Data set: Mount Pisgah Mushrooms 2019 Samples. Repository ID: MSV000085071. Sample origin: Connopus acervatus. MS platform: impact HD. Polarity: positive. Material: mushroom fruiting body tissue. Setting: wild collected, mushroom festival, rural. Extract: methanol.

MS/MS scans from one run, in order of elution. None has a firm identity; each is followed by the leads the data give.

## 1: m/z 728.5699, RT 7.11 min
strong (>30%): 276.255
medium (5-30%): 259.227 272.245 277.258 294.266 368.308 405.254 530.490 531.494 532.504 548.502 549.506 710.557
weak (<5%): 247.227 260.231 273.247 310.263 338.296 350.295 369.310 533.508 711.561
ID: Tentative composition C41H78NO9+. A better scan would help confirm this.

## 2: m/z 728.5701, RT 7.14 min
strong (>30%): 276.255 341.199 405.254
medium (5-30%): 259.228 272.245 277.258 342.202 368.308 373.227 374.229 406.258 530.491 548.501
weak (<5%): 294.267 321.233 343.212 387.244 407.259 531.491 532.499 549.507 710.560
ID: Tentative composition C41H78NO9+.

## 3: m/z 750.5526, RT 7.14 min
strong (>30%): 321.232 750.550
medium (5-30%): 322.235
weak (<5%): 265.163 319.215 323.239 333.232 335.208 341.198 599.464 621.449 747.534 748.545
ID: Tentative composition C41H77NNaO9+. A better scan would help confirm this.

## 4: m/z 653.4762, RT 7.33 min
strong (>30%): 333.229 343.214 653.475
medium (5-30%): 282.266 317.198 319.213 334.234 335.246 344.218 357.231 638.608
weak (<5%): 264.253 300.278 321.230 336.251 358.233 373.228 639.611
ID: Ranked ion formulas (unconfirmed): C36H65N2O8+ (86% of fragment height).

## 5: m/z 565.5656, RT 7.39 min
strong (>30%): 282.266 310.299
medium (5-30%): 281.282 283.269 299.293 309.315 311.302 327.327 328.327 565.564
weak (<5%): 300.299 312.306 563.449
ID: Ranked ion formulas (unconfirmed): C36H73N2O2+ (55% of fragment height).

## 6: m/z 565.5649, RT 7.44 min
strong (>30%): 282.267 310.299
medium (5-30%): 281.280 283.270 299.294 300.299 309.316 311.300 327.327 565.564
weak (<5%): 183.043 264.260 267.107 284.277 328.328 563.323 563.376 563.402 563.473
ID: Ranked ion formulas (unconfirmed): C36H73N2O2+ (50% of fragment height).

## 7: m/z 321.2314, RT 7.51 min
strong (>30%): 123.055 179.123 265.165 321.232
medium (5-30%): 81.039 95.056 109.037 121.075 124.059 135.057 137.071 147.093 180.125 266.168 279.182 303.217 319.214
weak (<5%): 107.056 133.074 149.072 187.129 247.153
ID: Small ions: 121.075 C7H9N2+.

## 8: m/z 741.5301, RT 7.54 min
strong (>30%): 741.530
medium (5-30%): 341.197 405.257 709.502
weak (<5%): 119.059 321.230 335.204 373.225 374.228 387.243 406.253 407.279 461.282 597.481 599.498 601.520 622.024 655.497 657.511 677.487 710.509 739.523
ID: Precursor loses CH4O to 709.502.

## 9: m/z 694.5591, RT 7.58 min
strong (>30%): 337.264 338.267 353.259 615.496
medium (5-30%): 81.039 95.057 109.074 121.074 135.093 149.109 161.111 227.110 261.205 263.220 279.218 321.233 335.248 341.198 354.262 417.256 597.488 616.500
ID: No confident match or formula.

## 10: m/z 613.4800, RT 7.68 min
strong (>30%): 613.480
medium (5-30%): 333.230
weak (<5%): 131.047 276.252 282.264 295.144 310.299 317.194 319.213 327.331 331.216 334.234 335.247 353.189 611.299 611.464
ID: Ranked ion formulas (unconfirmed): C34H65N2O7+ (74% of fragment height).

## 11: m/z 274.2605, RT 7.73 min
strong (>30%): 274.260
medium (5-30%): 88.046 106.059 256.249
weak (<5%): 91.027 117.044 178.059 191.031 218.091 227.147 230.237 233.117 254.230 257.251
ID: Precursor loses H2O to 256.249.

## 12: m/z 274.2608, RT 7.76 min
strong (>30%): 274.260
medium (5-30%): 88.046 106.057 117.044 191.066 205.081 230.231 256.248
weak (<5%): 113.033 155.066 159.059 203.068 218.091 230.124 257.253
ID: Precursor loses H2O to 256.248.

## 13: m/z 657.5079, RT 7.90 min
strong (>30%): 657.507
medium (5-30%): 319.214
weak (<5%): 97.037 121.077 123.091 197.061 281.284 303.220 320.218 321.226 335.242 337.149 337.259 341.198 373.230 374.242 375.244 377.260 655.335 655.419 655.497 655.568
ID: Tentative composition C39H70NaO6+. This spectrum alone may not be enough to confirm it.

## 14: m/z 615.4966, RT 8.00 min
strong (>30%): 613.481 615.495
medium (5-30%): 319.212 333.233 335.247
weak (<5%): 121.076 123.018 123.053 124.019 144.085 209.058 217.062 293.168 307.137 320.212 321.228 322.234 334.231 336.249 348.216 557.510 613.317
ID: Ranked ion formulas (unconfirmed): C34H67N2O7+ (83% of fragment height).

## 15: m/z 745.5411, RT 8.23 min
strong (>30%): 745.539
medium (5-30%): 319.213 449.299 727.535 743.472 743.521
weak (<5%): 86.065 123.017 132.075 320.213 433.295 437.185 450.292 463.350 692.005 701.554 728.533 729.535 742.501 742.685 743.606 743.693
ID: Tentative composition C48H73O6+.

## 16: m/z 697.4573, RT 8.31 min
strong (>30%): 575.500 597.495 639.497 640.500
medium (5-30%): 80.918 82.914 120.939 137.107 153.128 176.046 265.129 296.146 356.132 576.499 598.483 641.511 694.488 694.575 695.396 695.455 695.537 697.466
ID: Small ions: 153.128 C10H17O+, 137.107 C8H13N2+.

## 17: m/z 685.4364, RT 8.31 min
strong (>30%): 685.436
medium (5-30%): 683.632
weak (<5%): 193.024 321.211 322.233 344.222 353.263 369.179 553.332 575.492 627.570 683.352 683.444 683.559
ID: Tentative composition C42H63NaO4P+. Another ion of the same compound would help confirm this.

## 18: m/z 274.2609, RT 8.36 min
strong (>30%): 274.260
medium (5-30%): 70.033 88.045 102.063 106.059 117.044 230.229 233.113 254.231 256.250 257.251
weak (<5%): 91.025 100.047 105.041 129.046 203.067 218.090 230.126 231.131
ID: Precursor loses H2O to 256.250.

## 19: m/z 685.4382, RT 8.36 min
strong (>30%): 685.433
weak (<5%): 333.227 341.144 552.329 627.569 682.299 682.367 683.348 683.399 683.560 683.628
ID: Tentative composition C42H63NaO4P+. Another ion of the same compound would help confirm this.

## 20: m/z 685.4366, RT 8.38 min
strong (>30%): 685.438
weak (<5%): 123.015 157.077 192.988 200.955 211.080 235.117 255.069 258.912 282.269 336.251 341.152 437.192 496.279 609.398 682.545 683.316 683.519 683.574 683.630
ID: Tentative composition C42H63NaO4P+. Another ion of the same compound would help confirm this.

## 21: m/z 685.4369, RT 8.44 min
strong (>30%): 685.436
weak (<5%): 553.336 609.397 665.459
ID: Tentative composition C42H63NaO4P+. Another ion of the same compound would help confirm this.

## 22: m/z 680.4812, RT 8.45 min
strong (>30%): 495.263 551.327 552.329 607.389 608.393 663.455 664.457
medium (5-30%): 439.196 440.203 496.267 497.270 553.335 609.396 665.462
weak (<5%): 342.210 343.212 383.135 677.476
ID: [M+NH4]+ of C42H63O4P, probably Tris(2,4-di-tert-butylphenyl)phosphate, CC(C)(C)c1ccc(OP(=O)(Oc2ccc(C(C)(C)C)cc2C(C)(C)C)Oc2ccc(C(C)(C)C)cc2C(C)(C)C)c(C(C)(C)C)c1.
